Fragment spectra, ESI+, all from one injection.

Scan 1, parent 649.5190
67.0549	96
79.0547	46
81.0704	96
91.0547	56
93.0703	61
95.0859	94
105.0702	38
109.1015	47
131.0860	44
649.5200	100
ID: Likely formula C43H70O5 ([M+H-H2O]+, ion C43H69O4+). Estimated probability 0.86. Retention 14.0 min.
Peak formulas, by exact mass: m/z 67.0549 C5H7+ | m/z 79.0547 C6H7+ | m/z 81.0704 C6H9+ | m/z 91.0547 C7H7+ | m/z 93.0703 C7H9+ | m/z 95.0859 C7H11+ | m/z 105.0702 C8H9+ | m/z 109.1015 C8H13+ | m/z 131.0860 C10H11+ | m/z 649.5200 C43H69O4+ precursor

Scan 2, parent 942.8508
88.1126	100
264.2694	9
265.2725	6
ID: Best ion formula, uncertain: C60H112NO6+. This scan alone may not settle the call. Estimated probability 0.70. Retention 14.1 min.
Peak formulas, by exact mass: m/z 264.2694 C18H34N+

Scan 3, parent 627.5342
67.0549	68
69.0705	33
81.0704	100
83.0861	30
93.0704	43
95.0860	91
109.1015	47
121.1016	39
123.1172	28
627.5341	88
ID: Likely formula C41H72O5 ([M+H-H2O]+, ion C41H71O4+). Estimated probability 0.87. Retention 14.1 min.
Peak formulas, by exact mass: m/z 67.0549 C5H7+ | m/z 69.0705 C5H9+ | m/z 81.0704 C6H9+ | m/z 83.0861 C6H11+ | m/z 93.0704 C7H9+ | m/z 95.0860 C7H11+ | m/z 109.1015 C8H13+ | m/z 121.1016 C9H13+ | m/z 123.1172 C9H15+ | m/z 627.5341 C41H71O4+ precursor

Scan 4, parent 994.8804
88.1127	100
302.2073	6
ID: Best ion formula, uncertain: C64H116NO6+. Estimated probability 0.72. Retention 14.3 min.

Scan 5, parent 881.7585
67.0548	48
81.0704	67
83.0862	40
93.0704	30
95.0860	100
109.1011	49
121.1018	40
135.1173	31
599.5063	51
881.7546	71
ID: Likely formula C55H102O6 ([M+Na]+, ion C55H102NaO6+). Estimated probability 0.86. Retention 14.2 min.
Peak formulas, by exact mass: m/z 67.0548 C5H7+ | m/z 81.0704 C6H9+ | m/z 83.0862 C6H11+ | m/z 93.0704 C7H9+ | m/z 95.0860 C7H11+ | m/z 109.1011 C8H13+ | m/z 121.1018 C9H13+ | m/z 135.1173 C10H15+ | m/z 599.5063 C39H67O4+ | m/z 881.7546 C55H102NaO6+ precursor

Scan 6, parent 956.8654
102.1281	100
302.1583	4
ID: Best ion formula, uncertain: C61H114NO6+. Estimated probability 0.81. Retention 14.1 min.

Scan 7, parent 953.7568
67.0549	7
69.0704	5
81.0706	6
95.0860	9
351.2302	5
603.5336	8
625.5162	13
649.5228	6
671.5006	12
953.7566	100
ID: Best ion formula, uncertain: C61H102NaO6+. Retention 14.2 min.
Peak formulas, by exact mass: m/z 67.0549 C5H7+ | m/z 69.0704 C5H9+ | m/z 81.0706 C6H9+ | m/z 95.0860 C7H11+ | m/z 351.2302 C22H32NaO2+ | m/z 603.5336 C37H72NaO4+ | m/z 625.5162 C39H70NaO4+ | m/z 649.5228 C43H69O4+ | m/z 671.5006 C43H68NaO4+ | m/z 953.7566 C61H102NaO6+ precursor

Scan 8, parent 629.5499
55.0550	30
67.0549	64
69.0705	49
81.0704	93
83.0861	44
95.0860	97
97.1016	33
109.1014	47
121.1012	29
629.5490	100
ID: Best ion formula, uncertain: C41H73O4+. Retention 14.3 min.
Peak formulas, by exact mass: m/z 55.0550 C4H7+ | m/z 67.0549 C5H7+ | m/z 69.0705 C5H9+ | m/z 81.0704 C6H9+ | m/z 83.0861 C6H11+ | m/z 95.0860 C7H11+ | m/z 97.1016 C7H13+ | m/z 109.1014 C8H13+ | m/z 121.1012 C9H13+ | m/z 629.5490 C41H73O4+ precursor

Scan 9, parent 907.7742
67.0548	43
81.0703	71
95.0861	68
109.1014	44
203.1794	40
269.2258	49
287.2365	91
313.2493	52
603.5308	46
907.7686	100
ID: Low-mass fragments fit 109.1014 C8H13+, 95.0861 C7H11+, 81.0703 C6H9+, 67.0548 C5H7+. Retention 14.3 min.

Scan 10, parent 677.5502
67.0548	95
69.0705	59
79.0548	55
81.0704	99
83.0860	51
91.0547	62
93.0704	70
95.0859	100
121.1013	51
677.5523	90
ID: Best ion formula, uncertain: C45H73O4+. Estimated probability 0.84. Retention 14.3 min.
Peak formulas, by exact mass: m/z 67.0548 C5H7+ | m/z 69.0705 C5H9+ | m/z 79.0548 C6H7+ | m/z 81.0704 C6H9+ | m/z 83.0860 C6H11+ | m/z 91.0547 C7H7+ | m/z 93.0704 C7H9+ | m/z 95.0859 C7H11+ | m/z 121.1013 C9H13+ | m/z 677.5523 C45H73O4+ precursor

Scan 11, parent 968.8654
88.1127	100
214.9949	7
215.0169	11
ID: Best ion formula, uncertain: C62H114NO6+. Estimated probability 0.81. Retention 14.3 min.

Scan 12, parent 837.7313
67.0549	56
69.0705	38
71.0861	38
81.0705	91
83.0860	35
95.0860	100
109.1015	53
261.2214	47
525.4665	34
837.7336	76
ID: Best ion formula, uncertain: C55H97O5+. Retention 14.1 min.
Peak formulas, by exact mass: m/z 67.0549 C5H7+ | m/z 69.0705 C5H9+ | m/z 71.0861 C5H11+ | m/z 81.0705 C6H9+ | m/z 83.0860 C6H11+ | m/z 95.0860 C7H11+ | m/z 109.1015 C8H13+ | m/z 261.2214 C18H29O+ | m/z 525.4665 C36H61O2+ | m/z 837.7336 C55H97O5+ precursor

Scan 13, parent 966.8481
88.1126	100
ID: Best ion formula, uncertain: C62H112NO6+. Estimated probability 0.72. Retention 14.0 min.

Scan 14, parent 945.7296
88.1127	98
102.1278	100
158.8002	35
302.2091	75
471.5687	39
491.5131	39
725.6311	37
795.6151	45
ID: Best ion formula, uncertain: C59H102KO6+. This ion alone may not settle the call. Some main peaks are unassigned, so the spectrum may be mixed. Retention 14.3 min.

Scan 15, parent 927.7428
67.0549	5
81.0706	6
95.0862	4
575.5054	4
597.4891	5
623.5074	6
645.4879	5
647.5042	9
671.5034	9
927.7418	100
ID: Likely formula C59H100O6 ([M+Na]+, ion C59H100NaO6+). Estimated probability 0.86. Retention 13.9 min.
Peak formulas, by exact mass: m/z 67.0549 C5H7+ | m/z 81.0706 C6H9+ | m/z 95.0862 C7H11+ | m/z 623.5074 C41H67O4+ | m/z 671.5034 C43H68NaO4+ | m/z 927.7418 C59H100NaO6+ precursor

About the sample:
Sample origin: Mus musculus
Instrument: Thermo Q Exactive HF-X Orbitrap
Material: liver
Genotype: wild type
Extract: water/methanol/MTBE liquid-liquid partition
Strain: C57BL/6J
Method: reversed phase C18 lipidomics, positive/negative switching
This injection: experimental factor(s): p53 +/+
Study: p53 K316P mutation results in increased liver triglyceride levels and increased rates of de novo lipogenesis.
